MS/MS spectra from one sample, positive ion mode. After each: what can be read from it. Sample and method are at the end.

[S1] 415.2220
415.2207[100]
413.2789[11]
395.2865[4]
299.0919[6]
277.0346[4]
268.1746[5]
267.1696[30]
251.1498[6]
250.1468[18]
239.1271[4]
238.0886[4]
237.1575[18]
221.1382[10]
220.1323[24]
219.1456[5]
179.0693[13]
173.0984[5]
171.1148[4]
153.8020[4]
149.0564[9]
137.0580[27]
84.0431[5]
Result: Likely formula C23H30N2O5 ([M+H]+, ion C23H31N2O5+). RT 2.9 min.

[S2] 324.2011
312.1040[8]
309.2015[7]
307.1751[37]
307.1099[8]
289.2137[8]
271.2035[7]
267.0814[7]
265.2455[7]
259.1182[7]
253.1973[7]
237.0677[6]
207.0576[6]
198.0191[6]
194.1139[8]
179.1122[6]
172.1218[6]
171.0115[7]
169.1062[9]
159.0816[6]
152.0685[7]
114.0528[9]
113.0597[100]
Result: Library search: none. Formula candidates: C14H30NO7+ (score 0.43, explains 29%). Losses from the precursor: NH3 to 307.1751. Fragments with one fitting formula: 113.0597 C6H9O2+. RT 2.9 min.

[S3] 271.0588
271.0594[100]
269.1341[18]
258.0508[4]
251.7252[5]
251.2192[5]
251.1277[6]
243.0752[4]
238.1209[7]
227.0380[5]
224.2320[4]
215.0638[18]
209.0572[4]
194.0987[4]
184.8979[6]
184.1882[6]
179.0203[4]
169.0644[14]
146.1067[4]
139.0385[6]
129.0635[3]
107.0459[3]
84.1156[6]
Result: Tentative composition C15H11O5+. A better scan would help confirm this. RT 2.9 min.

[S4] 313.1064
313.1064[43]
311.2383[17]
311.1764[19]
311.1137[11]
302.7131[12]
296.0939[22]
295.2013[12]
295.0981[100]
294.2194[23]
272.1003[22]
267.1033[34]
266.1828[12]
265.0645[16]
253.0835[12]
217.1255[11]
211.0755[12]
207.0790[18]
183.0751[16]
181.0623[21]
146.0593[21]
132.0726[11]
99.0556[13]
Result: Ion formula C18H17O5+; adduct and structure open. Some main peaks are unassigned, so the spectrum may be mixed. RT 3.0 min.

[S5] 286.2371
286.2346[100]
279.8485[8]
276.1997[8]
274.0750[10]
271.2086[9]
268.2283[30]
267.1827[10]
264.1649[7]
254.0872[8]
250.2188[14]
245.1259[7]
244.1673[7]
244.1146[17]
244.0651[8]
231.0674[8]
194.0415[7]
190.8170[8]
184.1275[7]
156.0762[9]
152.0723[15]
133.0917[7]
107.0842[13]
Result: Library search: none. No confident formula. RT 3.0 min.

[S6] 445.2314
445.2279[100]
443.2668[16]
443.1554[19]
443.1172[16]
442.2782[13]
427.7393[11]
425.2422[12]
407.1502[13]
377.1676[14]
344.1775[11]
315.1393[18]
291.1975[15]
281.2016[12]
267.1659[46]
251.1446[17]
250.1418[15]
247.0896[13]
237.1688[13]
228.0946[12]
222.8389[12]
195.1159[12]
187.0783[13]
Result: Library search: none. No confident formula. Losses from the precursor: C5H8 to 377.1676. RT 3.0 min.

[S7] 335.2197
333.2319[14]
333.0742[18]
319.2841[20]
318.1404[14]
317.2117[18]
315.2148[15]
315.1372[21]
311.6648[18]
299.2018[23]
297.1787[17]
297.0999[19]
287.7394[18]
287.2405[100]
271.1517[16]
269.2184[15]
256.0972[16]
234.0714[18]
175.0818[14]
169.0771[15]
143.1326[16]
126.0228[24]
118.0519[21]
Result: Tentative composition C20H31O4+. A better scan would help confirm this. Some main peaks are unassigned, so the spectrum may be mixed. RT 3.0 min.

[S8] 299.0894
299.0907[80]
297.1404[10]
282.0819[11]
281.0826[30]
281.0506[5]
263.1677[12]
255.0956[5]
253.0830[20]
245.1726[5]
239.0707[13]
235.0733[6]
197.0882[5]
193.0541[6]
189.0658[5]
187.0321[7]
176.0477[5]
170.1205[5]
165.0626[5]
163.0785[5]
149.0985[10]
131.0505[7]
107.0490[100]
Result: Tentative composition C17H15O5+. A better scan would help confirm this. RT 3.1 min.

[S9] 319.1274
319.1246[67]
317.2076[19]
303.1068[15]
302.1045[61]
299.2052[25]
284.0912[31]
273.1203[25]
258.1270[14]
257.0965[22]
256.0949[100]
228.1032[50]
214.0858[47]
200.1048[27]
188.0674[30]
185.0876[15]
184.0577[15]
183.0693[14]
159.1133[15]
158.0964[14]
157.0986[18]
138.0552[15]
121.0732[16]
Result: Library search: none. No confident formula. Losses from the precursor: CH2O2 to 273.1203. Fragments with one fitting formula: 158.0964 C11H12N+. RT 3.1 min.

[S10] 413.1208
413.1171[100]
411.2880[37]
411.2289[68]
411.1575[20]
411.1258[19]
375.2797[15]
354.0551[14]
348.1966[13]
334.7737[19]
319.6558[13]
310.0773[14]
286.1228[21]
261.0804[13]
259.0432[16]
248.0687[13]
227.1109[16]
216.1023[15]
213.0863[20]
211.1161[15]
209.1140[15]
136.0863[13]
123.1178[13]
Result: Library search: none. No confident formula. Fragments with one fitting formula: 136.0863 C7H10N3+. RT 3.1 min.

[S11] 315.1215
315.1202[76] C18H19O5+ (precursor)
313.0779[8]
298.1143[35]
297.1101[93] C18H17O4+
283.1496[10]
279.1012[16] C18H15O3+
257.0726[9]
240.1188[7]
203.0693[11] C12H11O3+
194.0919[9]
165.0524[19]
159.0786[8]
156.0767[17]
150.0648[9]
149.0596[33] C9H9O2+
146.0633[10]
145.0671[20]
133.0639[100] C9H9O+
129.0693[8] C10H9+
123.0443[46] C7H7O2+
115.0516[9]
107.0483[13] C7H7O+
Result: Likely formula C18H18O5 ([M+H]+, ion C18H19O5+). Class: Furanoid lignans. Estimated probability 0.83. RT 3.2 min.
Ranked candidates for C18H18O5 [M+H]+: 0.14 2-Hydroxyenterolactone, O=C1OCC(Cc2cccc(O)c2)C1Cc1cccc(O)c1O; 0.12 6-Hydroxyenterolactone, O=C1OCC(Cc2cccc(O)c2)C1Cc1cc(O)ccc1O; 0.10 5-Hydroxyenterolactone, O=C1OCC(Cc2cccc(O)c2)C1Cc1cc(O)cc(O)c1; 0.09 4-Hydroxyenterolactone, O=C1OCC(Cc2cccc(O)c2)C1Cc1ccc(O)c(O)c1; 0.06 2'-Hydroxyenterolactone, O=C1OCC(Cc2cccc(O)c2O)C1Cc1cccc(O)c1; 0.49 not listed

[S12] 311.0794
311.0795[100] C12H15N4O4S+ (precursor)
309.2002[2]
309.1700[2]
309.1419[2]
299.7853[2]
291.1829[3]
273.1806[3]
245.1011[8]
236.0334[2]
232.0915[2]
219.1295[2]
218.0207[7]
201.0757[3] C10H9N4O+
189.1081[2]
173.1167[2]
156.0759[48] C6H10N3O2+
156.0101[22] C6H6NO2S+
155.0718[4]
154.0619[6] C8H10O3+•
139.0458[2]
108.0448[8] C6H6NO+
92.0508[8]
Result: Tentatively Sulfadimethoxine, COc1cc(NS(=O)(=O)c2ccc(N)cc2)nc(OC)n1 (C12H14N4O4S, [M+H]+). Class: Benzene and substituted derivatives. A better scan would help confirm this. Estimated probability 0.52. RT 3.2 min.
Ranked candidates for C12H14N4O4S [M+H]+: 0.52 Sulfadimethoxine, COc1cc(NS(=O)(=O)c2ccc(N)cc2)nc(OC)n1; 0.13 Sulfadoxine, COc1ncnc(NS(=O)(=O)c2ccc(N)cc2)c1OC; 0.11 sulphamoprine, COc1cc(OC)nc(NS(=O)(=O)c2ccc(N)cc2)n1; 0.24 not listed

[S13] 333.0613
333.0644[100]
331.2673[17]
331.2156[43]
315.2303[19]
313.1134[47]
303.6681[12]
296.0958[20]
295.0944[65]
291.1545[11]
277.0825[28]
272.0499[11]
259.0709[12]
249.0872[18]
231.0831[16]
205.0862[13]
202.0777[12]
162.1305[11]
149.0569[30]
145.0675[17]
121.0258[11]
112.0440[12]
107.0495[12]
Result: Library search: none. No confident formula. Fragments with one fitting formula: 107.0495 C7H7O+. RT 3.3 min.

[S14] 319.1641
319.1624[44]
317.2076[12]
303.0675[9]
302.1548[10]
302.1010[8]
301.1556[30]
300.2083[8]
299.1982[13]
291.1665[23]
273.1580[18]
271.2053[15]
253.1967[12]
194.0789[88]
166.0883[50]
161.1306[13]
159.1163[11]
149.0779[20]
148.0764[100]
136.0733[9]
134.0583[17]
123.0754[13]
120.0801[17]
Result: Ion formula C17H23N2O4+; adduct and structure open. A better scan would help confirm this. RT 3.3 min.

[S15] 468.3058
468.3069[100] C24H42N3O6+ (precursor)
466.2866[11]
466.2287[5]
450.2926[3] C24H40N3O5+
449.2697[3]
447.3133[3]
441.7035[3]
434.8970[2]
433.2668[3] C24H37N2O5+
422.3100[3]
416.2801[2]
344.1666[7]
172.1359[4]
161.1325[2]
159.1177[3]
157.0794[11]
156.0774[67]
156.0326[3]
147.1148[4]
145.0990[3]
110.0710[18] C5H8N3+
82.0748[3]
Result: Tentative composition C24H42N3O6+. Class: Carboxylic acids and derivatives. Estimated probability 0.82. RT 3.3 min.

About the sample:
Sample origin: Mus musculus
Instrument: Bruker impact HD (Q-TOF)
Preparation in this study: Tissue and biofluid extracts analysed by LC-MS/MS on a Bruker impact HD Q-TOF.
This injection: treatment: saline (vehicle control); material: feces; time: embryonic day 17.5
Data set: Maternal and fetal metabolites during MIA (mouse) E17.5
